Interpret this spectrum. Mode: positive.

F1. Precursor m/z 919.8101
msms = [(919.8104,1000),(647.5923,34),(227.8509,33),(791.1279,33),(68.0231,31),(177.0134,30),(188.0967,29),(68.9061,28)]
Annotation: Ion formula C59H108NaO5+; adduct and structure open. Another ion of the same compound would help confirm this.

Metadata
Organism or sample type: Homo sapiens
Mass spectrometer: Thermo Q Exactive Orbitrap
Study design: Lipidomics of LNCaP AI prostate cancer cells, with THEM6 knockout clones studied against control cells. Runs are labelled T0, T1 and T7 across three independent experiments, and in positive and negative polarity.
Sample metadata: strain: LNCaP AI; extract: butanol-methanol (1:1); material: LNCaP AI cells; method: positive polarity, reversed-phase C18; chromatography: Reversed phase; Acquity CSH C18 (100 x 2.1mm, 1.7um)
Project: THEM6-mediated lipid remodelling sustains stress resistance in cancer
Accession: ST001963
